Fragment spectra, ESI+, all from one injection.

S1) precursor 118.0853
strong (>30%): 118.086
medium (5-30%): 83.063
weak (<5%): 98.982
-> Ion formula probably C5H12NO2+. This scan alone may not settle the call. Eluted at 0.8 min.

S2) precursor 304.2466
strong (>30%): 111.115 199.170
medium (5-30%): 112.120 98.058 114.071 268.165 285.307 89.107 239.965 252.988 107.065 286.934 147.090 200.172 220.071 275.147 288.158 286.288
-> Ion formula probably C16H34NO4+. This scan alone may not settle the call. Some main peaks are unassigned, so the spectrum may be mixed. Eluted at 0.9 min.

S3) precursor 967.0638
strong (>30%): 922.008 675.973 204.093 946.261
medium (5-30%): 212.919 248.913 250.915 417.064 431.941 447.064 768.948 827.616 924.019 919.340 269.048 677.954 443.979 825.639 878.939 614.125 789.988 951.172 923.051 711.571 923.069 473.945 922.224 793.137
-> Losses from the precursor: CO2 to 923.069, C2H7N to 922.008. No confident formula. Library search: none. Eluted at 0.9 min.

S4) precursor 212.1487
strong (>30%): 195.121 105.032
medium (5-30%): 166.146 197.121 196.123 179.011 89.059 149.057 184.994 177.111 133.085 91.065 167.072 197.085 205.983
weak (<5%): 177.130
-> Losses from the precursor: NH3 to 195.121, H2O + NH3 to 177.111. Ion formula probably C8H22NO5+. Eluted at 0.9 min.

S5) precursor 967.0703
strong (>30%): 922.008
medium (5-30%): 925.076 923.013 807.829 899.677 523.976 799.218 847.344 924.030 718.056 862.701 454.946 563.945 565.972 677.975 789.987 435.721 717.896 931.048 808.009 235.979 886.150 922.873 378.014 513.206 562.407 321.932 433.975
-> Losses from the precursor: 2 H2O to 931.048, C2H7N to 922.008. No confident formula. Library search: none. Eluted at 0.9 min.

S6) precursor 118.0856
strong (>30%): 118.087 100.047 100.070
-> Ion formula C5H12NO2+; adduct and structure open. This scan alone may not settle the call. Eluted at 0.9 min.

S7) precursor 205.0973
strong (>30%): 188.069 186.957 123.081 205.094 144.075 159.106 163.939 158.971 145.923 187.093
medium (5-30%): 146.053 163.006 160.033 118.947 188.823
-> Ion formula probably C11H13N2O2+. Some main peaks are unassigned, so the spectrum may be mixed. Eluted at 1.0 min.

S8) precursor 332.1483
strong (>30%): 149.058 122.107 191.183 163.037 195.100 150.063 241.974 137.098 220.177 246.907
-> Ion formula probably C18H22NO5+. This scan alone may not settle the call. Some main peaks are unassigned, so the spectrum may be mixed. Eluted at 1.1 min.

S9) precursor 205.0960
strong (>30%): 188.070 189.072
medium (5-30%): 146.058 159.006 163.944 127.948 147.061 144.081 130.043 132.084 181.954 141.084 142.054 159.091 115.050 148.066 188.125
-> Losses from the precursor: NH3 to 188.070, CH2O2 to 159.091. Likely formula C11H12N2O2 ([M+H]+, ion C11H13N2O2+). Some main peaks are unassigned, so the spectrum may be mixed. Eluted at 1.1 min.

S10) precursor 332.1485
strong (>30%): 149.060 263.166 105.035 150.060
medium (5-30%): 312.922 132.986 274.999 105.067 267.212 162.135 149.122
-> Ion formula probably C18H22NO5+. This scan alone may not settle the call. Some main peaks are unassigned, so the spectrum may be mixed. Eluted at 1.2 min.

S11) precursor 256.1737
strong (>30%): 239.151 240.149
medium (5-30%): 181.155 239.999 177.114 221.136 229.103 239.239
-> Losses from the precursor: H2O + NH3 to 221.136. Ion formula probably C10H26NO6+. This scan alone may not settle the call. Some main peaks are unassigned, so the spectrum may be mixed. Eluted at 1.4 min.

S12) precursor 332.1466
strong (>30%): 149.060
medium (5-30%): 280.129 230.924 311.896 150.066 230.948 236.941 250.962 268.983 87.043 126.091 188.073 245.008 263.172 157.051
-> Ion formula C18H22NO5+; adduct and structure open. This scan alone may not settle the call. Some main peaks are unassigned, so the spectrum may be mixed. Eluted at 1.4 min.

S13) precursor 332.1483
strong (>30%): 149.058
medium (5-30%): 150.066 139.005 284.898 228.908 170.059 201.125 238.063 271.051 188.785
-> Ion formula C18H22NO5+; adduct and structure open. This scan alone may not settle the call. Some main peaks are unassigned, so the spectrum may be mixed. Eluted at 1.4 min.

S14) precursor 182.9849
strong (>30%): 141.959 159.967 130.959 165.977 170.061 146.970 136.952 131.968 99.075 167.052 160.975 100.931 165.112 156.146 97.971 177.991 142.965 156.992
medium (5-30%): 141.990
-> Reads as inorganic or metal-containing ion. This scan alone may not settle the call. Eluted at 1.4 min.

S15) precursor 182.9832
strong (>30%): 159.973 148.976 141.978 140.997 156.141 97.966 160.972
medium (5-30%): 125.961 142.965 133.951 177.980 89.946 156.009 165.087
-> Reads as inorganic or metal-containing ion. This scan alone may not settle the call. Eluted at 1.5 min.

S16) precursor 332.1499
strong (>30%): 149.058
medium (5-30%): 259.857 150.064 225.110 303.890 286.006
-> Ion formula probably C18H22NO5+. Eluted at 1.5 min.

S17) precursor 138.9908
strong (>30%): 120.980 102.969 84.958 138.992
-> Likely calcium adduct ion: CaCH7O5+. This scan alone may not settle the call. Eluted at 1.5 min.

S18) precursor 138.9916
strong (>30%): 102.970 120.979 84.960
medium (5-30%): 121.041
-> Likely calcium adduct ion: CaCH7O5+. Eluted at 1.6 min.

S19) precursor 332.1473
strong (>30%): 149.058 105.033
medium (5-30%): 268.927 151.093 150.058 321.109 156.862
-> Ion formula C18H22NO5+; adduct and structure open. This scan alone may not settle the call. Some main peaks are unassigned, so the spectrum may be mixed. Eluted at 1.7 min.

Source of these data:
Source: Homo sapiens
Instrument: maXis
Material: skin swab, Face
Time: week 1.5
Method: C18 positive ESI, maXis Q-TOF
Clinical group: healthy
Treatment: no beauty products
Title: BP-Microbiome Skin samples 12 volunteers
